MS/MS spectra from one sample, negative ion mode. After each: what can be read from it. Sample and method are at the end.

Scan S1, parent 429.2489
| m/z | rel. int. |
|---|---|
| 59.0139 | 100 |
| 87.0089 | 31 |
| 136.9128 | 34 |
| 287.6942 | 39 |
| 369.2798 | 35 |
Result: Best ion formula, uncertain: C22H37O8-. The spectrum may be mixed. Retention time: 16.8 min. Energy setting: 30.
Peak formulas, by exact mass: 59.0139: C2H3O2- | 87.0089: C3H3O3-

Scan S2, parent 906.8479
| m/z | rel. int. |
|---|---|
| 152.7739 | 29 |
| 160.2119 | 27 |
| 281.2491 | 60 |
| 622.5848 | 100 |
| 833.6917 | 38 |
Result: Best ion formula, uncertain: C57H112NO6-. This scan alone may not settle the call. The spectrum may be mixed. Retention time: 17.3 min. Energy setting: 30.

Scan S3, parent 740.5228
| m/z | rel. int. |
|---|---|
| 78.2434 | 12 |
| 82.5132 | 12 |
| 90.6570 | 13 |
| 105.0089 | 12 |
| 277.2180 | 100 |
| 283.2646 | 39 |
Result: Probably PE 36:3, C41H76NO8P, as [M-H]-. Retention time: 13.5 min. Energy setting: 30.
Peak formulas, by exact mass: 277.2180: C18H29O2- | 283.2646: C18H35O2-

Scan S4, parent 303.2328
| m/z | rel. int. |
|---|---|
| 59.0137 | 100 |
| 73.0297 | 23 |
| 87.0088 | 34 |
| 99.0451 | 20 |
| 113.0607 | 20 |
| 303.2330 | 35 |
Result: Best ion formula, uncertain: C20H31O2-. May be an in-source fragment. The spectrum may be mixed. Retention time: 16.2 min. Energy setting: 30.
Peak formulas, by exact mass: 59.0137: C2H3O2- | 73.0297: C3H5O2- | 99.0451: C5H7O2- | 113.0607: C6H9O2- loss of C14H22 | 303.2330: precursor

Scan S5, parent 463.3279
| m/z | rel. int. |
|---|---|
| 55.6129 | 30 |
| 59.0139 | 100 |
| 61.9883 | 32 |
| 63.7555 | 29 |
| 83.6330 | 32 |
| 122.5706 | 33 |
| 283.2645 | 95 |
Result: Composition C24H47O8-; not identified further. Another ion of the same compound would help confirm this. The spectrum may be mixed. Retention time: 18.2 min. Energy setting: 30.
Peak formulas, by exact mass: 59.0139: C2H3O2- | 283.2645: C18H35O2- loss of C6H12O6

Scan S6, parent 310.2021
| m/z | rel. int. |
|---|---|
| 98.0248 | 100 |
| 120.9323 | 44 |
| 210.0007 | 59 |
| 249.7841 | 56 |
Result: Best ion formula, uncertain: C17H28NO4-. Some main peaks are unassigned, so the spectrum may be mixed. Retention time: 13.9 min. Energy setting: 30.

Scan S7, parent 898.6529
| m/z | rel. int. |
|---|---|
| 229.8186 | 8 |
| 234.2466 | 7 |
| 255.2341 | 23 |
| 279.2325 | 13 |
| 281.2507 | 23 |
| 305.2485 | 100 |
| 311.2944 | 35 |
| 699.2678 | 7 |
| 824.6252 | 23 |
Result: Tentatively the lipid PC 40:3 (C48H90NO8P, [M+CH3COO]-). Retention time: 16.3 min. Energy setting: 30.
Peak formulas, by exact mass: 279.2325: C18H31O2- | 305.2485: C20H33O2-

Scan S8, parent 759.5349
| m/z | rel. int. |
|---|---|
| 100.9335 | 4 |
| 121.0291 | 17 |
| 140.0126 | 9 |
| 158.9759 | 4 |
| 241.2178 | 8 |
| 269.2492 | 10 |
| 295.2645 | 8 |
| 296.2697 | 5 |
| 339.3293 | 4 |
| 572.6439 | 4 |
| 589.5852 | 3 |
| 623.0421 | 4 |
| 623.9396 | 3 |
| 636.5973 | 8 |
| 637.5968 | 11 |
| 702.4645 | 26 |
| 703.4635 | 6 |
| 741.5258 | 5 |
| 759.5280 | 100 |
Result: Precursor loses H2O to 741.5258. Retention time: 17.6 min. Energy setting: 30.

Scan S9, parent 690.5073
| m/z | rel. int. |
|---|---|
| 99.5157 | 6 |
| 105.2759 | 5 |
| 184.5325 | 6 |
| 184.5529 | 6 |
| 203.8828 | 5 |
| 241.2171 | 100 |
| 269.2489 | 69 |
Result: Likely formula C37H74NO8P ([M-H]-, ion C37H73NO8P-). Retention time: 13.0 min. Energy setting: 30.
Peak formulas, by exact mass: 241.2171: C15H29O2- | 269.2489: C17H33O2-

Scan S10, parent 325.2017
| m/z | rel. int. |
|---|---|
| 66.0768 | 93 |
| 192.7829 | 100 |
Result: Best ion formula, uncertain: C18H29O5-. Another ion of the same compound would help confirm this. The spectrum may be mixed. Retention time: 12.4 min. Energy setting: 30.

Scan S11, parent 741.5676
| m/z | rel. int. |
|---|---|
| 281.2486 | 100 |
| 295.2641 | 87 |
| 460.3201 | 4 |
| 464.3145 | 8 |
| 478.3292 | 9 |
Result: Not annotated. The spectrum may be mixed. Retention time: 17.2 min. Energy setting: 30.

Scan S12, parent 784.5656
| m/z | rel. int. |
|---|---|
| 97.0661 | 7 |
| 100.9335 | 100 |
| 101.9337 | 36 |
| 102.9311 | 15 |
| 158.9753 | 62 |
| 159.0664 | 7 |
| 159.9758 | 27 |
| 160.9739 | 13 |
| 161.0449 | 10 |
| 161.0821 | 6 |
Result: Unknown. Retention time: 17.2 min. Energy setting: 30.

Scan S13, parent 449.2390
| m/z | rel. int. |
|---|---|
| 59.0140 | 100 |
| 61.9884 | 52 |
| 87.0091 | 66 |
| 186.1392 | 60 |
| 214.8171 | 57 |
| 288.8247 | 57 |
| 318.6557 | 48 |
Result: Best ion formula, uncertain: C21H37O10-. Another ion of the same compound would help confirm this. Some main peaks are unassigned, so the spectrum may be mixed. The spectrum may be mixed. Retention time: 17.6 min. Energy setting: 30.

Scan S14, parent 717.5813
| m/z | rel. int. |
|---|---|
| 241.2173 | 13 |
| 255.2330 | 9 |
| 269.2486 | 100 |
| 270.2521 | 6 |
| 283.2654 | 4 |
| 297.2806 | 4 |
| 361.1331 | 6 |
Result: Tentatively the lipid PE-Cer 38:1;O2 (C40H81N2O6P, [M-H]-). The selected precursor is its M+2 isotope peak. Retention time: 15.5 min. Energy setting: 30.

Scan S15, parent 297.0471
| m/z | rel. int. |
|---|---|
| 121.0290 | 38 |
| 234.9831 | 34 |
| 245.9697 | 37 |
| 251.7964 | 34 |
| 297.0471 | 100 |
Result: Likely inorganic or metal-containing ion. The spectrum may be mixed. Retention time: 18.3 min. Energy setting: 30.

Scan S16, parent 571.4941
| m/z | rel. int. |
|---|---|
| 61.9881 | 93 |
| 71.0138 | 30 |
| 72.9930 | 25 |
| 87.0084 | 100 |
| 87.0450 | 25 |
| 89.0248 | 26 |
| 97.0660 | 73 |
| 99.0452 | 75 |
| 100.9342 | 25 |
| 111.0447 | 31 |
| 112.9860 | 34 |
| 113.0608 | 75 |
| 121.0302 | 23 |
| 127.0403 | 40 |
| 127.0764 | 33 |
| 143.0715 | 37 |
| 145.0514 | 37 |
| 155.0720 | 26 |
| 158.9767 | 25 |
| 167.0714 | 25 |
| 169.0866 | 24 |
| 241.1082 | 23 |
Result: Unknown. Retention time: 15.4 min. Energy setting: 30.

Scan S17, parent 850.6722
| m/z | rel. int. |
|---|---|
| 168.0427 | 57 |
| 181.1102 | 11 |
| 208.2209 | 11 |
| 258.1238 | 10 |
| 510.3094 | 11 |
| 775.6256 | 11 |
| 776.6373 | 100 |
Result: Best ion formula, uncertain: C46H94N2O9P-. The selected precursor is its M+1 isotope peak. Retention time: 16.0 min. Energy setting: 30.

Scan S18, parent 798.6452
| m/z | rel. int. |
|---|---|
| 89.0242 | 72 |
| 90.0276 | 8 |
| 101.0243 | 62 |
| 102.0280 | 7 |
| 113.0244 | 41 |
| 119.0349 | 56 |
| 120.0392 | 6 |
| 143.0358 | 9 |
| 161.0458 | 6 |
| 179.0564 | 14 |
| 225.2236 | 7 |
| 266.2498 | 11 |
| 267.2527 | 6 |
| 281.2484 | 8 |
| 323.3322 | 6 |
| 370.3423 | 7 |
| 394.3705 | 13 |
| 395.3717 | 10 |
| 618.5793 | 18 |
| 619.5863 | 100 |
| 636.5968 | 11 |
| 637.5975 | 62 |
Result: Composition C46H88NO9-; not identified further. Retention time: 16.8 min. Energy setting: 30.
Peak formulas, by exact mass: 89.0242: C3H5O3- | 101.0243: C4H5O3- | 113.0244: C5H5O3- | 119.0349: C4H7O4- | 143.0358: C6H7O4- | 161.0458: C6H9O5- | 179.0564: C6H11O6- | 266.2498: C17H32NO- | 281.2484: C18H33O2- | 323.3322: C22H43O-

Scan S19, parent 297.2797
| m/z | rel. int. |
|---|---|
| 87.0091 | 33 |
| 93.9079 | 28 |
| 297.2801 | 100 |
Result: Best ion formula, uncertain: C19H37O2-. May be an in-source fragment. The spectrum may be mixed. Retention time: 14.0 min. Energy setting: 30.

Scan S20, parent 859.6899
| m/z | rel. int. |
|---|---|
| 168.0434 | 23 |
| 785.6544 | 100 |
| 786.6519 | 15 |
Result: Lipid SM 41:1;O2 (C46H93N2O6P, [M+CH3COO]-); chains and positions are not fixed. Retention time: 17.5 min. Energy setting: 30.
Peak formulas, by exact mass: 168.0434: C4H11NO4P- | 785.6544: C45H90N2O6P- loss of C3H6O2

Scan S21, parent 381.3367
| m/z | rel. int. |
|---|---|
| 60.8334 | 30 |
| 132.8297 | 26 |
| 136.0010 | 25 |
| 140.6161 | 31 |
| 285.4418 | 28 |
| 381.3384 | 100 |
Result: Best ion formula, uncertain: C24H45O3-. This scan alone may not settle the call. Some main peaks are unassigned, so the spectrum may be mixed. Retention time: 16.6 min. Energy setting: 30.

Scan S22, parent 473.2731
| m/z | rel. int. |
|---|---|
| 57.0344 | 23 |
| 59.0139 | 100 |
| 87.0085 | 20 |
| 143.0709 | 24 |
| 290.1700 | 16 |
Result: No annotation. The spectrum may be mixed. Retention time: 12.5 min. Energy setting: 30.

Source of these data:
MS platform: Thermo Orbitrap ID-X Tribrid
Preparation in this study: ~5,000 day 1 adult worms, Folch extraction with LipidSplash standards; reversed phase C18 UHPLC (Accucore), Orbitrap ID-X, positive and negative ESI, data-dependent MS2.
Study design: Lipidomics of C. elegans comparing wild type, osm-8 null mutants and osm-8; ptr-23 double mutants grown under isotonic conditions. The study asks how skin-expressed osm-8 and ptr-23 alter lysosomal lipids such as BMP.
Method: negative mode lipidomics, C18
Run type: pooled QC
Sample: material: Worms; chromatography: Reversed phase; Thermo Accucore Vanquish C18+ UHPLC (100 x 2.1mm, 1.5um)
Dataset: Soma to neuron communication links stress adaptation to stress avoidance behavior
